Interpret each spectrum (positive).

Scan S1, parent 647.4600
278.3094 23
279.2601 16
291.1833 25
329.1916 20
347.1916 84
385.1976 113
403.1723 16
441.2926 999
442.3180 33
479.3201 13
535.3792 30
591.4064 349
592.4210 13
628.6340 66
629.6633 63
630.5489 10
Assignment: Tentatively Irgafos 168, CC(C)(C)c1ccc(OP(Oc2ccc(C(C)(C)C)cc2C(C)(C)C)Oc2ccc(C(C)(C)C)cc2C(C)(C)C)c(C(C)(C)C)c1 (C42H63O3P, [M+H]+). A better scan would help confirm this. Estimated probability 0.54. Observed at 1476 s.
Possible structures for C42H63O3P [M+H]+ (probability): Irgafos 168, CC(C)(C)c1ccc(OP(Oc2ccc(C(C)(C)C)cc2C(C)(C)C)Oc2ccc(C(C)(C)C)cc2C(C)(C)C)c(C(C)(C)C)c1, p=0.54; tris(2,4-dibutylphenyl) phosphite, CCCCc1ccc(OP(Oc2ccc(CCCC)cc2CCCC)Oc2ccc(CCCC)cc2CCCC)c(CCCC)c1, p=0.04; tris(2,5-dibutylphenyl) phosphite, CCCCc1ccc(CCCC)c(OP(Oc2cc(CCCC)ccc2CCCC)Oc2cc(CCCC)ccc2CCCC)c1, p=0.04; something else, p=0.38

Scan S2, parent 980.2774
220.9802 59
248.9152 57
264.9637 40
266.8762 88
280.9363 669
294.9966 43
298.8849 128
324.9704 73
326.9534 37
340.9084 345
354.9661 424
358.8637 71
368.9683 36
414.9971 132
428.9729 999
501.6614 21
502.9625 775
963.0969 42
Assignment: Reads as siloxane background ion. A better scan would help confirm this. Estimated probability 0.93. Observed at 1477 s.

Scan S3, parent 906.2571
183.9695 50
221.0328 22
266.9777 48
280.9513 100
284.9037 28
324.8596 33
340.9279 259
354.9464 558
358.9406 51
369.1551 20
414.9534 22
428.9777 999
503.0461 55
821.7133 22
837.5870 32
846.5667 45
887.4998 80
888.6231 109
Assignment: Reads as siloxane background ion. A better scan would help confirm this. Estimated probability 0.93. Observed at 1457 s.

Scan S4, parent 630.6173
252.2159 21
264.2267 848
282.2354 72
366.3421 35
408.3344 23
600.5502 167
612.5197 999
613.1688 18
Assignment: Best ion formula, uncertain: C42H80NO2+. A better scan would help confirm this. Some main peaks are unassigned, so the spectrum may be mixed. Observed at 1463 s.

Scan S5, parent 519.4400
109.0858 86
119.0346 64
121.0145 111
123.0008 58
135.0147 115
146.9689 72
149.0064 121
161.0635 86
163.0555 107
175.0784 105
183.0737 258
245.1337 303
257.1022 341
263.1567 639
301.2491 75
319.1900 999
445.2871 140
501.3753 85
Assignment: The ion is C33H59O4+. A better scan would help confirm this. Some main peaks are unassigned, so the spectrum may be mixed. Observed at 1516 s.

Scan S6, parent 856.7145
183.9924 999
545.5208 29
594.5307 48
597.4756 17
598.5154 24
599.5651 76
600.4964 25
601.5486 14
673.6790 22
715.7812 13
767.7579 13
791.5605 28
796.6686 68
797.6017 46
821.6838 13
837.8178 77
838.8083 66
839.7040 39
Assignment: Best ion formula, uncertain: C50H99NO7P+. A better scan would help confirm this. Estimated probability 0.75. Observed at 1496 s.
Peak assignments: m/z 183.9924 C7H5O4P+•

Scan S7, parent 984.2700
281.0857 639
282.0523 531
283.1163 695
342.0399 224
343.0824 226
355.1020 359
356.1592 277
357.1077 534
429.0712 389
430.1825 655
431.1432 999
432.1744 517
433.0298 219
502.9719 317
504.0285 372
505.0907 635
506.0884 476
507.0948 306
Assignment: Reads as siloxane background ion. A better scan would help confirm this. Estimated probability 0.91. Observed at 1480 s.

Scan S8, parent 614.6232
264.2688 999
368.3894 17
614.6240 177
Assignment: Likely the lipid Cer 42:1;O2 (C42H83NO3, [M+H-2H2O]+). Estimated probability 0.88. Observed at 1518 s.
Peak assignments: m/z 264.2688 C18H34N+; m/z 614.6240 precursor

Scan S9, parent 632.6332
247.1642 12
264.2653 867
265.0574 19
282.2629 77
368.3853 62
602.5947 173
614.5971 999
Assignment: Likely the lipid Cer 42:1;O2 (C42H83NO3, [M+H-H2O]+). Observed at 1520 s.

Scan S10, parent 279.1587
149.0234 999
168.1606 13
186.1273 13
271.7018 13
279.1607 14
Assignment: C16H23O4+; most likely C16H22O4 as [M+H]+. No structure assigned. Likely class: Benzene and substituted derivatives. Estimated probability 0.78. Observed at 1478 s.
Possible structures for C16H22O4 [M+H]+ (probability): Dibutyl phthalate, CCCCOC(=O)c1ccccc1C(=O)OCCCC, p=0.27; Diisobutyl phthalate, CC(C)COC(=O)c1ccccc1C(=O)OCC(C)C, p=0.07; Octyl hydrogen phthalate, CCCCCCCCOC(=O)c1ccccc1C(=O)O, p=0.07; something else, p=0.59
Peak assignments: m/z 149.0234 C8H5O3+ (C8H18O lost); m/z 279.1607 precursor

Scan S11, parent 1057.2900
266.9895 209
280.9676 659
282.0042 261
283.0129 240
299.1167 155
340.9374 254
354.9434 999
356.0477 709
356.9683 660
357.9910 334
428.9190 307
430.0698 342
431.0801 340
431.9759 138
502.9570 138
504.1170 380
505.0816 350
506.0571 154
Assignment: Reads as siloxane background ion. A better scan would help confirm this. Estimated probability 0.93. Observed at 1499 s.

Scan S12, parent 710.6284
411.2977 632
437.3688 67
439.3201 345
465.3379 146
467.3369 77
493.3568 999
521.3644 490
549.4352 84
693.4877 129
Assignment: The ion is C43H84NO6+. A better scan would help confirm this. Some main peaks are unassigned, so the spectrum may be mixed. Observed at 1511 s.

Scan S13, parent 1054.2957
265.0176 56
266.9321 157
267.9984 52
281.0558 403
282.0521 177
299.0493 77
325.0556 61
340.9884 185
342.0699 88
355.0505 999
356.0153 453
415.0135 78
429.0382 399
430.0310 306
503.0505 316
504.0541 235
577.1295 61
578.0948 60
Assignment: Reads as siloxane background ion. A better scan would help confirm this. Estimated probability 0.93. Observed at 1498 s.

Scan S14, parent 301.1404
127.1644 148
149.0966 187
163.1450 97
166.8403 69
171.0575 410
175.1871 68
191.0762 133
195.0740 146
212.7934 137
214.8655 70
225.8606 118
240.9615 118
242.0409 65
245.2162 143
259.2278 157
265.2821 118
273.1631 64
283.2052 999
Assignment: The ion is C16H22NaO4+. This ion alone may not settle the call. Observed at 1512 s.

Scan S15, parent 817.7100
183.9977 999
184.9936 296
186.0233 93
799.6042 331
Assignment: Best ion formula, uncertain: C47H98N2O6P+. A better scan would help confirm this. Some main peaks are unassigned, so the spectrum may be mixed. Observed at 1460 s.

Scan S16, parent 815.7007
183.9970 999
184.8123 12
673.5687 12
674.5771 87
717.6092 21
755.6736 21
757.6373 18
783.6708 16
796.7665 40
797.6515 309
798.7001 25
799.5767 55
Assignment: Best ion formula, uncertain: C47H96N2O6P+. A better scan would help confirm this. Some main peaks are unassigned, so the spectrum may be mixed. Observed at 1489 s.

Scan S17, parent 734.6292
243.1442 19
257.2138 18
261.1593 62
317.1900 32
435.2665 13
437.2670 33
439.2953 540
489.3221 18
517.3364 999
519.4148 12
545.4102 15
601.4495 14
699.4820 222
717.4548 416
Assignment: The ion is C45H84NO6+. A better scan would help confirm this. Some main peaks are unassigned, so the spectrum may be mixed. Observed at 1482 s.

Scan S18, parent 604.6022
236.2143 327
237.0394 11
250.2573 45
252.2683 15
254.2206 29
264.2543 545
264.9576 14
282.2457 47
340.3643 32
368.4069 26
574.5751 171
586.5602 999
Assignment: The ion is C40H78NO2+. A better scan would help confirm this. Some main peaks are unassigned, so the spectrum may be mixed. Observed at 1474 s.

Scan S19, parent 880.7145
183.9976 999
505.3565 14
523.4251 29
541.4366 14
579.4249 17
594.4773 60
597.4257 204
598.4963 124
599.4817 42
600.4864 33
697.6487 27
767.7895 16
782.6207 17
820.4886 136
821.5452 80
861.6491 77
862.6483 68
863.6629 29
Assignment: Best ion formula, uncertain: C52H99NO7P+. A better scan would help confirm this. Some main peaks are unassigned, so the spectrum may be mixed. Observed at 1488 s.

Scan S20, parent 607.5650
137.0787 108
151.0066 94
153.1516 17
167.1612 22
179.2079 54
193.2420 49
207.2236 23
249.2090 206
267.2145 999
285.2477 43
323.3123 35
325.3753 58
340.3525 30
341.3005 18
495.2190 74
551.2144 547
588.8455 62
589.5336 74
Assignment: Best ion formula, uncertain: C39H75O4+. A better scan would help confirm this. Some main peaks are unassigned, so the spectrum may be mixed. Observed at 1503 s.

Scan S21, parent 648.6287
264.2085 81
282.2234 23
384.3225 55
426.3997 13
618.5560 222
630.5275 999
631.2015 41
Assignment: The ion is C42H82NO3+. A better scan would help confirm this. Some main peaks are unassigned, so the spectrum may be mixed. Observed at 1496 s.

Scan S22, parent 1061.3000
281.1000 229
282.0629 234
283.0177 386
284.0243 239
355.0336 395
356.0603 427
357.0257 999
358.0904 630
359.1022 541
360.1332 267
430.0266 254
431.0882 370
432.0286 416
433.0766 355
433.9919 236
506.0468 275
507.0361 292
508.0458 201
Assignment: Reads as siloxane background ion. A better scan would help confirm this. Estimated probability 0.93. Observed at 1503 s.

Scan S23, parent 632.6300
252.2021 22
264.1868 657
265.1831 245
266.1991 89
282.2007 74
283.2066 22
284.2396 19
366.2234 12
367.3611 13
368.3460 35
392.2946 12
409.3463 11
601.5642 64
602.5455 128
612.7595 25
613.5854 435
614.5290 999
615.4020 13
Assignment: The ion is C42H82NO2+. A better scan would help confirm this. Some main peaks are unassigned, so the spectrum may be mixed. Observed at 1465 s.

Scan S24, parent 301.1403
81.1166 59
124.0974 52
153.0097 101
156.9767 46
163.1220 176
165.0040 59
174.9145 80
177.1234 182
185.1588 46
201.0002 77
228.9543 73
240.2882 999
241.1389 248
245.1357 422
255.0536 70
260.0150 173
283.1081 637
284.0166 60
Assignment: The ion is C16H22NaO4+. This ion alone may not settle the call. Observed at 1491 s.

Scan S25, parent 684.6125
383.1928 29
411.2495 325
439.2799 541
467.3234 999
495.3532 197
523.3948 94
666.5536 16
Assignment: Best ion formula, uncertain: C41H82NO6+. Some main peaks are unassigned, so the spectrum may be mixed. Observed at 1514 s.

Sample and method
Organism or sample type: Homo sapiens
Acquired on: LTQ Velos ETD
Sample metadata: material: blood plasma; clinical group: undiagnosed disease network participant (proband or relative); method: LC-MS/MS lipidomics, positive mode
Dataset: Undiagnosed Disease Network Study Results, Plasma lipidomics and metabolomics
